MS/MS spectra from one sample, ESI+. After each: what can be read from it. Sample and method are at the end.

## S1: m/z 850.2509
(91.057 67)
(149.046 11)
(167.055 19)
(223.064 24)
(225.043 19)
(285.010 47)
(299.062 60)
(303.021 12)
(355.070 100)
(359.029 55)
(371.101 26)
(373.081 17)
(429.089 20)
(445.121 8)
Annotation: Likely siloxane background ion. (p = 0.95). tR 12.0 min.

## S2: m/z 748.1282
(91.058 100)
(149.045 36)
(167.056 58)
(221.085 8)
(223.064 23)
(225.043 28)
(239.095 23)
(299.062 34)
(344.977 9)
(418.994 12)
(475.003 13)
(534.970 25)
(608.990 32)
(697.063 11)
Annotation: Likely siloxane background ion. (p = 0.95). tR 12.2 min.

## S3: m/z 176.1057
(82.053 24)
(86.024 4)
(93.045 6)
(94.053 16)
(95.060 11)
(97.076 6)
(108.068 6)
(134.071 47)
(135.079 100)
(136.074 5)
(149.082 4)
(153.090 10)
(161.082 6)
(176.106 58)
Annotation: Low-mass fragments fit 161.082 C8H9N4+, 134.071 C7H8N3+. tR 12.2 min.

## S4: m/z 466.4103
(81.070 5) C6H9+
(85.065 55) C5H9O+
(85.101 18) C6H13+
(89.060 100)
(93.070 5) C7H9+
(97.101 7) C7H13+
(107.085 7) C8H11+
(133.086 57)
(135.080 8) C9H11O+
(177.113 9)
(184.133 8) C10H18NO2+
(239.149 28) C10H23O6+
(282.281 11)
(449.384 24) C25H53O6+
Annotation: Tentatively CCCCCCCCCCCCCCCOCCOCCOCCOCCOCCO or a related isomer (C25H52O6, [M+NH4]+). (p = 0.51). tR 11.7 min.
Structure candidates for C25H52O6 [M+NH4]+, most likely first: CCCCCCCCCCCCCCCOCCOCCOCCOCCOCCO 0.27 | none of these 0.73

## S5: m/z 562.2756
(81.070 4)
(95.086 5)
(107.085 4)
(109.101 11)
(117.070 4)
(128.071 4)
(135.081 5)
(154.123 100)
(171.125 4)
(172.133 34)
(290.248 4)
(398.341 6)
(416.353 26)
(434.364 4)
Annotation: Low-mass fragments fit 172.133 C9H18NO2+, 154.123 C9H16NO+, 109.101 C8H13+, 95.086 C7H11+. Ranked ion formulas (unconfirmed): C28H40N3O9+ 0.15. tR 11.8 min.

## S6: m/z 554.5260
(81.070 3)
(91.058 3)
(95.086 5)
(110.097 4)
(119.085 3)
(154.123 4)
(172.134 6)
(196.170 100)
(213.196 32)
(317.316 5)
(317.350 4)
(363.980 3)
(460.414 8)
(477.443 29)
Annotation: Low-mass fragments fit 172.134 C9H18NO2+. Ranked ion formulas (unconfirmed): C33H68N3O3+ 0.17. tR 11.8 min.

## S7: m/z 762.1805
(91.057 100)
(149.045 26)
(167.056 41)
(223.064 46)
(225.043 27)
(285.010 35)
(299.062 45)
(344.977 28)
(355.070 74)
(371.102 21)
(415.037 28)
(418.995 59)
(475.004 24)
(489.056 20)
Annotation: Likely siloxane background ion. (p = 0.95). tR 12.2 min.

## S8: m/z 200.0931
(81.070 5)
(109.040 35)
(118.040 51) C6H4N3+
(120.056 6) C6H6N3+
(132.056 12) C7H6N3+
(133.064 23) C7H7N3+•
(136.051 100)
(159.067 75) C8H7N4+
(160.074 92) C8H8N4+•
(171.181 4)
(173.082 14) C9H9N4+
(177.077 8)
(182.154 34)
(200.093 72) C10H10N5+ (precursor)
Annotation: The ion is C10H10N5+. (p = 0.93). tR 11.8 min.

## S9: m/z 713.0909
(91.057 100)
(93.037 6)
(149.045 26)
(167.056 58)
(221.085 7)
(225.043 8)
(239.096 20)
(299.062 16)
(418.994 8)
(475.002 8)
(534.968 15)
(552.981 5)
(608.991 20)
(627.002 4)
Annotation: Likely siloxane background ion. (p = 0.95). tR 12.0 min.

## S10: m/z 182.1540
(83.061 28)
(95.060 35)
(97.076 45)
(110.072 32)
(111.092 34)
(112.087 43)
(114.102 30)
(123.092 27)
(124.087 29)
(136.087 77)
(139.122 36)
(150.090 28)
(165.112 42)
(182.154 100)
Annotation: The ion is C11H20NO+. This ion alone may not settle the call. tR 11.9 min.

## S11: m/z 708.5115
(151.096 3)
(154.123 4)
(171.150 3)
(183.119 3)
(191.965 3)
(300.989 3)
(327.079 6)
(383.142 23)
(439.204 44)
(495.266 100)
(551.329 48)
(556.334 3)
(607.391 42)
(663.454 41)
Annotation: Likely siloxane background ion. A better scan would help confirm this. (p = 0.93). tR 11.7 min.

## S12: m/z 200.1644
(81.070 8) C6H9+
(84.081 5) C5H10N+
(95.086 5) C7H11+
(109.040 7)
(118.040 10)
(133.064 3)
(135.117 4) C10H15+
(136.051 18)
(147.117 5) C11H15+
(159.067 15)
(160.074 18)
(164.144 3)
(182.154 100) C11H20NO+
(200.165 32) C11H22NO2+ (precursor)
Annotation: Likely formula C11H21NO2 ([M+H]+, ion C11H22NO2+). (p = 0.86). tR 11.9 min.

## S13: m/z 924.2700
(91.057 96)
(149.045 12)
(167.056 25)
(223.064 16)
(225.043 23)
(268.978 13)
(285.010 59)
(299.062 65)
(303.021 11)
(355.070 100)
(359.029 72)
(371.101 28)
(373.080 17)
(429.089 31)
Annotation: Likely siloxane background ion. (p = 0.95). tR 11.9 min.

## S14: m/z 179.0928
(81.045 7) C4H5N2+
(95.061 25) C5H7N2+
(97.040 7) C4H5N2O+
(97.076 11) C5H9N2+
(110.071 10) C5H8N3+
(121.076 7) C7H9N2+
(136.087 12) C7H10N3+
(137.082 100) C6H9N4+
(138.086 7)
(138.103 18)
(161.082 7) C8H9N4+
(162.086 7)
(162.103 15)
(179.093 27) C8H11N4O+ (precursor)
Annotation: Likely formula C8H10N4O ([M+H]+, ion C8H11N4O+). (p = 0.81). tR 12.3 min.

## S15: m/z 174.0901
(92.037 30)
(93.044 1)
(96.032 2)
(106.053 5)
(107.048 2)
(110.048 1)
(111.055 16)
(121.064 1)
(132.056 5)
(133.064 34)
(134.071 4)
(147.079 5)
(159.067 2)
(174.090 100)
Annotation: Mass differences fit HCN to 147.079. Low-mass fragments fit 159.067 C8H7N4+, 134.071 C7H8N3+, 132.056 C7H6N3+. tR 12.0 min.

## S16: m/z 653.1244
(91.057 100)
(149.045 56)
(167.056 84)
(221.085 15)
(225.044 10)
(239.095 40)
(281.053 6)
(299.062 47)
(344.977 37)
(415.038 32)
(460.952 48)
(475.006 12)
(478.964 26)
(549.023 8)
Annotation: Likely siloxane background ion. (p = 0.95). tR 11.9 min.

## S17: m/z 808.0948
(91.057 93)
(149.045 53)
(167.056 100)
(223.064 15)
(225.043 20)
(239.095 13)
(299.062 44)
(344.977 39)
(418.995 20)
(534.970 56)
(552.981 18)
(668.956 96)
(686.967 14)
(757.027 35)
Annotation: Likely siloxane background ion. (p = 0.95). tR 12.0 min.

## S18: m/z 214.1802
(81.070 11) C6H9+
(91.029 8)
(95.086 16) C7H11+
(132.056 26)
(146.072 6)
(149.133 5) C11H17+
(149.941 5)
(161.133 6) C12H17+
(173.082 36)
(174.090 14)
(178.160 5) C12H20N+
(187.098 6)
(196.170 100) C12H22NO+
(214.180 47) C12H24NO2+ (precursor)
Annotation: Likely formula C12H23NO2 ([M+H]+, ion C12H24NO2+). (p = 0.86). tR 12.1 min.

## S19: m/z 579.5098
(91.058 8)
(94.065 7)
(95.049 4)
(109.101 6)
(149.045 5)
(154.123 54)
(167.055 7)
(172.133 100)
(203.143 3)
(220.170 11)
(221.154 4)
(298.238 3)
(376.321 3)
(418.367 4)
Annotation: Ranked ion formulas (unconfirmed): C35H67N2O4+ 0.67. Under C35H67N2O4+: fragments: 221.154 C14H21O2+, 220.170 C14H22NO+, 172.133 C9H18NO2+, 154.123 C9H16NO+, 109.101 C8H13+, 95.049 C6H7O+, 94.065 C6H8N+. tR 12.0 min.

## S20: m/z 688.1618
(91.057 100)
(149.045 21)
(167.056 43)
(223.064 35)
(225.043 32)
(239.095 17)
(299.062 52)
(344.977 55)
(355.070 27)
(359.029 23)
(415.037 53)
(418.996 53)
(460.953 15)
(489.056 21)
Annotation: Likely siloxane background ion. (p = 0.95). tR 11.8 min.

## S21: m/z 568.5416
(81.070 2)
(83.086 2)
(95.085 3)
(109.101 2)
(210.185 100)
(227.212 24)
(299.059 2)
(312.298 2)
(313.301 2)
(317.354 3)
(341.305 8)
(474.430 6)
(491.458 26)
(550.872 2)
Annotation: Ranked ion formulas (unconfirmed): C34H70N3O3+ 0.35. tR 12.0 min.

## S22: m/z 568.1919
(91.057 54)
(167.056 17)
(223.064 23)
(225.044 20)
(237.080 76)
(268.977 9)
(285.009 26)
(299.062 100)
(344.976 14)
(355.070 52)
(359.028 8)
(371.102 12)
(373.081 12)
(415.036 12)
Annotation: Likely siloxane background ion. (p = 0.95). tR 11.9 min.

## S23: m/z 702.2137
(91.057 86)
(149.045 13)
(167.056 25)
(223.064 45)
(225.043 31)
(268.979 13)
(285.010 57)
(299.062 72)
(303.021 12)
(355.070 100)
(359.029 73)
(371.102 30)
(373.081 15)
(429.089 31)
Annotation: Likely siloxane background ion. (p = 0.95). tR 12.1 min.

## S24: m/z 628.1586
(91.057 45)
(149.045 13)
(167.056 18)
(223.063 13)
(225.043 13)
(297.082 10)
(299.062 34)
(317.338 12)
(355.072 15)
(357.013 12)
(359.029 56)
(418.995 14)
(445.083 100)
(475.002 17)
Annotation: Likely siloxane background ion. (p = 0.95). tR 12.0 min.

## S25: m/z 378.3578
(83.086 4)
(85.101 31) C6H13+
(89.060 100)
(97.101 5) C7H13+
(99.117 4)
(107.070 7) C4H11O3+
(111.117 4) C8H15+
(114.091 4)
(117.091 4)
(127.148 3)
(133.086 31)
(151.097 93) C6H15O4+
(361.331 27) C21H45O4+
(363.287 3)
Annotation: Tentatively 2-[2-(2-pentadecoxyethoxy)ethoxy]ethanol, CCCCCCCCCCCCCCCOCCOCCOCCO or a related isomer (C21H44O4, [M+NH4]+). Likely class: Organooxygen compounds. (p = 0.66). tR 11.7 min.
Structure candidates for C21H44O4 [M+NH4]+, most likely first: 2-[2-(2-pentadecoxyethoxy)ethoxy]ethanol, CCCCCCCCCCCCCCCOCCOCCOCCO 0.66 | none of these 0.34

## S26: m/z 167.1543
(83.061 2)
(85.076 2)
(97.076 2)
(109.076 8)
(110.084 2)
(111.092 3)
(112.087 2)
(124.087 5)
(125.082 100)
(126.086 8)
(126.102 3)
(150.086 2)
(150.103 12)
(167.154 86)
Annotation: Low-mass fragments fit 109.076 C6H9N2+. tR 11.8 min.

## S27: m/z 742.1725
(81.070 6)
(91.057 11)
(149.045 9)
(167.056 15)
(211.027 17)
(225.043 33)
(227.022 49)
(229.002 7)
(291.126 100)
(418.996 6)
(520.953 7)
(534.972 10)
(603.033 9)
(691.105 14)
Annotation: Low-mass fragments fit 149.045 C5H9O5+, 81.070 C6H9+. tR 12.3 min.

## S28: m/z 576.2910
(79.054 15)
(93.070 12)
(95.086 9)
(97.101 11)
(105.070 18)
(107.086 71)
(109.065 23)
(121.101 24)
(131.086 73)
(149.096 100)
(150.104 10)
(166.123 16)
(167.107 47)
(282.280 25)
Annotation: Low-mass fragments fit 166.123 C10H16NO+, 149.096 C10H13O+, 131.086 C10H11+, 121.101 C9H13+, 109.065 C7H9O+, 107.086 C8H11+, 105.070 C8H9+, 97.101 C7H13+, 95.086 C7H11+, 93.070 C7H9+, 79.054 C6H7+. Ranked ion formulas (unconfirmed): C29H42N3O9+ 0.14. tR 11.8 min.

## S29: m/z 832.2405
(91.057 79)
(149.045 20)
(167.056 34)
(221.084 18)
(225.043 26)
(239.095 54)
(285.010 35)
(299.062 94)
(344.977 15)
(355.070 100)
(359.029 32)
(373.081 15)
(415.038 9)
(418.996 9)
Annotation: Likely siloxane background ion. (p = 0.95). tR 12.2 min.

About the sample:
Source given for the study: environmental samples
Acquired on: Q Exactive
Preparation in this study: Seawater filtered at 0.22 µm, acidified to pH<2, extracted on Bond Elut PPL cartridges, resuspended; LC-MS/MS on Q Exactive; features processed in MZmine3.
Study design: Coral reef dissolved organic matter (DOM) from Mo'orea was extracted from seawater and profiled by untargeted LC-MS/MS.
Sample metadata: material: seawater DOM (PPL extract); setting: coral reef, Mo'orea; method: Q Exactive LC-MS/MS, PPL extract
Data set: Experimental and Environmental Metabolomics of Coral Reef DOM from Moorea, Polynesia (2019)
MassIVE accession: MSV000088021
